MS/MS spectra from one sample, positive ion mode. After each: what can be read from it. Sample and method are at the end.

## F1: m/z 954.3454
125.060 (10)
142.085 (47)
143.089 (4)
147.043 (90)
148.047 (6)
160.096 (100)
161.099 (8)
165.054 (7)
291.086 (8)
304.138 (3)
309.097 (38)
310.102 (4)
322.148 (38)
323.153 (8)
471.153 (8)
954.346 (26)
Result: Ion formula probably C40H60NO25+. (p = 0.57). RT = 136 s.
Assigned peaks: m/z 125.060 C7H9O2+; m/z 142.085 C7H12NO2+; m/z 147.043 C9H7O2+; m/z 160.096 C7H14NO3+; m/z 165.054 C9H9O3+; m/z 291.086 C15H15O6+; m/z 309.097 C15H17O7+; m/z 322.148 C13H24NO8+; m/z 954.346 C40H60NO25+ precursor

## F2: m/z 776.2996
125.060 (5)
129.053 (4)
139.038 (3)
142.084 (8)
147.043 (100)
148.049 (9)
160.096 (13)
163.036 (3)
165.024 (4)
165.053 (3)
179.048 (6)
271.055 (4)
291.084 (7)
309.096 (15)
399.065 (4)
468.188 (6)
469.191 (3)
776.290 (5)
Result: Ion C34H50NO19+, likely [M+H]+ of C34H49NO19; structure open. Class: Cinnamic acids and derivatives. (p = 0.84). RT = 143 s.
Assigned peaks: m/z 125.060 C7H9O2+; m/z 129.053 C6H9O3+; m/z 142.084 C7H12NO2+; m/z 147.043 C9H7O2+; m/z 160.096 C7H14NO3+; m/z 179.048 C13H7O+; m/z 291.084 C15H15O6+; m/z 309.096 C15H17O7+; m/z 468.188 C15H34NO15+; m/z 776.290 C34H50NO19+ precursor

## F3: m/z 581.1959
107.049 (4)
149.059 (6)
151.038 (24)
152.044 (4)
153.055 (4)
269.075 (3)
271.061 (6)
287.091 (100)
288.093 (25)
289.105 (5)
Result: Candidate ion formulas, none certain: C26H33N2O13+ 0.14. RT = 75 s

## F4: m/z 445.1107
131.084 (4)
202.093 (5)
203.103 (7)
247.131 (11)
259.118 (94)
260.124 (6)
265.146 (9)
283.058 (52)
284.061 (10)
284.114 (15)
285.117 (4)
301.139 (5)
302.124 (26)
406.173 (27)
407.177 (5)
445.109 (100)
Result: Ion formula probably C20H22NaO10+. (p = 0.66). RT = 112 s.
Assigned peaks: m/z 203.103 C11H16NaO2+; m/z 259.118 C12H19O6+; m/z 445.109 C20H22NaO10+ precursor

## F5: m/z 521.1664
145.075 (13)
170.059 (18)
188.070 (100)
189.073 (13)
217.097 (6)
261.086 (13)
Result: Ion formula probably C26H25N4O8+. (p = 0.80). RT = 106 s.
Assigned peaks: m/z 145.075 C9H9N2+; m/z 170.059 C11H8NO+; m/z 188.070 C11H10NO2+; m/z 217.097 C12H13N2O2+; m/z 261.086 C13H13N2O4+
Structure candidates for C13H12N2O4 [2M+H]+, most likely first: O=C(O)C1Cc2c([nH]c3ccccc23)C(C(=O)O)N1, p=30%; something else, p=70%

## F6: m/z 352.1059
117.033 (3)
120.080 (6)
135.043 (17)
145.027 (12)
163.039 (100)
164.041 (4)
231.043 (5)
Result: Low-mass fragments fit 120.080 C8H10N+. RT = 140 s

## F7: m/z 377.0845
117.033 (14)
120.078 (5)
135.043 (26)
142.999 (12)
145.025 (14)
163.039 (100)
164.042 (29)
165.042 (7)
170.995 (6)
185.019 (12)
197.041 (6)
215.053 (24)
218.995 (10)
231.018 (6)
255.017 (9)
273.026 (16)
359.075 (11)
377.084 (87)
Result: [M+Na]+ of C16H18O9; best candidate, uncertain: Chlorogenic Acid, O=C(C=Cc1ccc(O)c(O)c1)OC1CC(O)(C(=O)O)CC(O)C1O. (p = 0.55). RT = 128 s.
Assigned peaks: m/z 117.033 C8H5O+; m/z 135.043 C8H7O2+; m/z 145.025 C7H6NaO2+; m/z 163.039 C9H7O3+; m/z 185.019 C9H6NaO3+; m/z 197.041 C7H10NaO5+; m/z 377.084 C16H18NaO9+ precursor
Structure candidates for C16H18O9 [M+Na]+, most likely first: Chlorogenic Acid, O=C(C=Cc1ccc(O)c(O)c1)OC1CC(O)(C(=O)O)CC(O)C1O, p=55%; Cryptochlorogenic acid, O=C(C=Cc1ccc(O)c(O)c1)OC1C(O)CC(O)(C(=O)O)CC1O, p=13%; 1-Caffeoylquinic acid, O=C(C=Cc1ccc(O)c(O)c1)OC1(C(=O)O)CC(O)C(O)C(O)C1, p=5%; something else, p=27%

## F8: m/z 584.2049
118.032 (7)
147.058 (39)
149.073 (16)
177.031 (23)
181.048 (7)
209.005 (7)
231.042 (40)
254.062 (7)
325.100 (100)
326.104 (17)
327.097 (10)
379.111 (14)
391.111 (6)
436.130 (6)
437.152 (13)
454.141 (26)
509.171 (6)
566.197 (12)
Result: Ion formula probably C21H38N5O10S2+. (p = 0.52). RT = 95 s.
Assigned peaks: m/z 118.032 C4H8NOS+; m/z 147.058 C5H11N2OS+; m/z 149.073 C5H13N2OS+; m/z 181.048 C9H9O4+; m/z 509.171 C19H33N4O8S2+ loss of C2H5NO2; m/z 566.197 C21H36N5O9S2+ loss of H2O

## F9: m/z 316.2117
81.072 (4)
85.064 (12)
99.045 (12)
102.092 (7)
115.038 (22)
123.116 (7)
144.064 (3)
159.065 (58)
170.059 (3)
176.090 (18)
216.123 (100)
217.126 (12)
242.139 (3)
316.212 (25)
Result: [M+H]+ of C16H29NO5; best candidate, uncertain: COC(=O)CCC(=O)OCCN1C(C)(C)CC(O)CC1(C)C. (p = 0.65). RT = 91 s.
Assigned peaks: m/z 85.064 C5H9O+; m/z 99.045 C5H7O2+; m/z 102.092 C5H12NO+; m/z 115.038 C5H7O3+; m/z 123.116 C9H15+; m/z 159.065 C7H11O4+; m/z 176.090 C7H14NO4+; m/z 216.123 C10H18NO4+; m/z 316.212 C16H30NO5+ precursor
Structure candidates for C16H29NO5 [M+H]+, most likely first: COC(=O)CCC(=O)OCCN1C(C)(C)CC(O)CC1(C)C, p=65%; C=C(CC(=O)OC)OOCCN1C(C)(C)CC(O)CC1(C)C, p=6%; COC(=O)CCC(=O)OCCN1C(C)(C)CCC(O)C1(C)C, p=3%; something else, p=26%

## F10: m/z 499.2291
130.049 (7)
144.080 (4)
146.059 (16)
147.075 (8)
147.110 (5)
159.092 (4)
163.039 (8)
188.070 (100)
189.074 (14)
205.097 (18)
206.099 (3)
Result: Low-mass fragments fit 147.075 C5H11N2O3+, 130.049 C5H8NO3+. RT = 56 s

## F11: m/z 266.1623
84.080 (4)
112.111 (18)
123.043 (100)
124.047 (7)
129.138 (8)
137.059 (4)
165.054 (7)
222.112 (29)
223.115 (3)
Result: Low-mass fragments fit 129.138 C7H17N2+, 112.111 C7H14N+. RT = 106 s

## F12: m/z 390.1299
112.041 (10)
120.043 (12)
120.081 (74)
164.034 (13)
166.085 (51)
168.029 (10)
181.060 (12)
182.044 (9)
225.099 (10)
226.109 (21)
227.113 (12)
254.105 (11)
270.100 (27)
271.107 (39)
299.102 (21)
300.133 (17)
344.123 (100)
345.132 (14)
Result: Ion C18H20N3O7+, likely [M+H]+ of C18H19N3O7; structure open. Class: Carboxylic acids and derivatives. (p = 0.72). RT = 33 s.
Assigned peaks: m/z 120.043 C7H6NO+; m/z 120.081 C8H10N+; m/z 164.034 C8H6NO3+; m/z 166.085 C9H12NO2+; m/z 168.029 C7H6NO4+; m/z 181.060 C8H9N2O3+; m/z 182.044 C8H8NO4+; m/z 225.099 C14H13N2O+; m/z 271.107 C15H15N2O3+; m/z 299.102 C16H15N2O4+ loss of C2H5NO3; m/z 300.133 C16H18N3O3+ loss of C2H2O4; m/z 344.123 C17H18N3O5+ loss of CH2O2

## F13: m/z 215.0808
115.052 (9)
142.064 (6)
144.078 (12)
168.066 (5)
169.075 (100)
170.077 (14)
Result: Ion C12H11N2O2+, likely [M+H]+ of C12H10N2O2; structure open. (p = 0.83). RT = 118 s.
Assigned peaks: m/z 142.064 C10H8N+ loss of C2H3NO2; m/z 169.075 C11H9N2+ loss of CH2O2
Structure candidates for C12H10N2O2 [M+H]+, most likely first: 4,9-dihydro-3H-pyrido[3,4-b]indole-3-carboxylic acid, O=C(O)C1Cc2c([nH]c3ccccc23)C=N1, p=32%; something else, p=68%

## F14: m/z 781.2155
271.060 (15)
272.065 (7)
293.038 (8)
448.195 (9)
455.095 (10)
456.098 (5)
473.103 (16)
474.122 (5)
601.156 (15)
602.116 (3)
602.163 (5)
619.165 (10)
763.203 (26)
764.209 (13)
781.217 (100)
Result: Ion C33H42NaO20+, likely [M+Na]+ of C33H42O20; structure open. (p = 0.87). RT = 115 s.
Assigned peaks: m/z 271.060 C15H11O5+; m/z 763.203 C33H40NaO19+ loss of H2O; m/z 781.217 C33H42NaO20+ precursor

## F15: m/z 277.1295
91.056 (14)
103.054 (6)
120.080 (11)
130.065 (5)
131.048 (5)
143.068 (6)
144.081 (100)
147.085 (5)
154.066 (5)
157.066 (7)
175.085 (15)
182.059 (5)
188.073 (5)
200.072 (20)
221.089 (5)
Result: Low-mass fragments fit 144.081 C10H10N+, 103.054 C8H7+. Candidate ion formulas, none certain: C13H17N4O3+ 0.31. RT = 49 s

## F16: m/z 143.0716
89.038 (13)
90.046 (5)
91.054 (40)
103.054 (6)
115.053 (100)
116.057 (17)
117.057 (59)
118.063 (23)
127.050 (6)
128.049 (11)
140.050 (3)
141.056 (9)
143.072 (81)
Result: Low-mass fragments fit 128.049 C9H6N+, 103.054 C8H7+, 91.054 C7H7+, 89.038 C7H5+. Often a marker: 91.054 (benzyl or tropylium); isomers are possible. RT = 54 s

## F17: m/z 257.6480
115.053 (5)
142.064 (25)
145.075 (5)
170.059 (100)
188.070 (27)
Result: Unassigned. RT = 105 s

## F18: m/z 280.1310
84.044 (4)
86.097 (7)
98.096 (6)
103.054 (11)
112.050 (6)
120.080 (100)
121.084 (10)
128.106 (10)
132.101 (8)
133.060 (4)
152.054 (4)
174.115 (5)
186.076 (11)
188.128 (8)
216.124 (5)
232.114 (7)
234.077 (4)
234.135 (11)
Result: Low-mass fragments fit 120.080 C8H10N+, 103.054 C8H7+, 98.096 C6H12N+, 86.097 C5H12N+. Often a marker: 120.080 (phenylalanine immonium); isomers are possible. Candidate ion formulas, none certain: C11H23NO5P+ 0.20. RT = 25 s

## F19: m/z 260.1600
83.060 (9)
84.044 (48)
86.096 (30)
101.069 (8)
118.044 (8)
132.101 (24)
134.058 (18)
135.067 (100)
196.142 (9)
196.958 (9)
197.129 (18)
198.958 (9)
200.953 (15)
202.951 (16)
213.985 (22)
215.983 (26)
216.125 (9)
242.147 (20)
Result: Ion formula probably C11H22N3O4+. The call may need more than this one scan. (p = 0.53). RT = 36 s.
Assigned peaks: m/z 83.060 C4H7N2+; m/z 84.044 C4H6NO+; m/z 86.096 C5H12N+; m/z 101.069 C4H9N2O+; m/z 132.101 C6H14NO2+; m/z 196.142 C10H18N3O+ loss of CH2O2 + H2O; m/z 242.147 C11H20N3O3+ loss of H2O

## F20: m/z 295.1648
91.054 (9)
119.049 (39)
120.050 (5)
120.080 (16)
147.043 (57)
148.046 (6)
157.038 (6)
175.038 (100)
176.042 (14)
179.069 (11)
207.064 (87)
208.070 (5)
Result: Ion formula C15H23N2O4+; adduct and structure open. (p = 0.99). RT = 147 s.
Assigned peaks: m/z 91.054 C7H7+; m/z 119.049 C8H7O+; m/z 120.080 C8H10N+; m/z 147.043 C9H7O2+; m/z 157.038 C9H5N2O+; m/z 179.069 C10H11O3+; m/z 207.064 C11H11O4+ loss of C4H12N2

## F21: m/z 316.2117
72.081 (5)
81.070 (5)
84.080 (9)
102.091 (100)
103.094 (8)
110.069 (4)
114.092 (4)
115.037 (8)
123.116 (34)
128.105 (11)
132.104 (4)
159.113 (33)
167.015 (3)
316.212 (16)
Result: Ion C16H30NO5+, likely [M+H]+ of C16H29NO5; structure open. This scan alone may not settle the call. (p = 0.85). RT = 141 s.
Assigned peaks: m/z 72.081 C4H10N+; m/z 81.070 C6H9+; m/z 84.080 C5H10N+; m/z 102.091 C5H12NO+; m/z 115.037 C5H7O3+; m/z 123.116 C9H15+; m/z 128.105 C7H14NO+; m/z 316.212 C16H30NO5+ precursor
Structure candidates for C16H29NO5 [M+H]+, most likely first: COC(=O)CCC(=O)OCCN1C(C)(C)CC(O)CC1(C)C, p=9%; CC1(C)CC(OC(=O)CCCC(=O)O)CC(C)(C)N1CCO (in silico), p=3%; something else, p=88%

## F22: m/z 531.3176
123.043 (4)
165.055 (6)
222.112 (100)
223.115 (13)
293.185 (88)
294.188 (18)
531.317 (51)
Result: Likely Kukoamine A, O=C(CCc1ccc(O)c(O)c1)NCCCNCCCCNCCCNC(=O)CCc1ccc(O)c(O)c1 (C28H42N4O6, [M+H]+). Class: Phenols. (p = 0.80). RT = 106 s.
Assigned peaks: m/z 165.055 C9H9O3+ from *C(=O)CCc1ccc(O)c(O)c1; m/z 222.112 C12H16NO3+ from *CCCNC(=O)CCc1ccc(O)c(O)c1; m/z 293.185 C16H25N2O3+ from *CCCCNCCCNC(=O)CCc1ccc(O)c(O)c1; m/z 531.317 C28H43N4O6+ precursor
Structure candidates for C28H42N4O6 [M+H]+, most likely first: Kukoamine A, O=C(CCc1ccc(O)c(O)c1)NCCCNCCCCNCCCNC(=O)CCc1ccc(O)c(O)c1, p=80%; Kukoamine B, NCCCN(CCCCNCCCNC(=O)CCc1ccc(O)c(O)c1)C(=O)CCc1ccc(O)c(O)c1, p=14%; something else, p=6%

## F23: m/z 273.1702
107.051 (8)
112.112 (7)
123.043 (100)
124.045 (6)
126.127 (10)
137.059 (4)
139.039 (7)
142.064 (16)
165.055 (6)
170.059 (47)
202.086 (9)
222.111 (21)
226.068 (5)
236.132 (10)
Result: Candidate ion formulas, none certain: C15H21N4O+ 0.60. The first would be C15H20N4O as [M+H]+. If C15H21N4O+: peaks explained: 170.059 C11H8NO+, 142.064 C10H8N+, 126.127 C8H16N+, 112.112 C7H14N+. RT = 136 s

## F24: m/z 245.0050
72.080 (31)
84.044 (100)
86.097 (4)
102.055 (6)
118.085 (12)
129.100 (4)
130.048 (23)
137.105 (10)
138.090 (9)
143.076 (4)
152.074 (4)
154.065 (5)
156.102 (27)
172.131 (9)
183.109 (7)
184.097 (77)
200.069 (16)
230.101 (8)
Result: Low-mass fragments fit 84.044 C4H6NO+. Often a marker: 84.044 (glutamate or glutamine fragment); isomers are possible. RT = 28 s

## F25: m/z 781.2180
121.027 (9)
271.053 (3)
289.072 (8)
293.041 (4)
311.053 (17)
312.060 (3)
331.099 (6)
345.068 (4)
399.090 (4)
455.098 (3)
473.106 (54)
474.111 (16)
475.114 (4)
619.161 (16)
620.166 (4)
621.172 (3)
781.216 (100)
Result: Ion C33H42NaO20+, likely [M+Na]+ of C33H42O20; structure open. This ion alone may not settle the call. (p = 0.86). RT = 147 s.
Assigned peaks: m/z 121.027 C7H5O2+; m/z 621.172 C27H34NaO15+; m/z 781.216 C33H42NaO20+ precursor

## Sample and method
Source: Solanum tuberosum
Acquired on: maXis
Preparation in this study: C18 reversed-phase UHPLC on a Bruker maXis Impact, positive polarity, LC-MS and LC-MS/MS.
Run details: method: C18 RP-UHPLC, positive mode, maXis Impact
Title: Food potato 2018
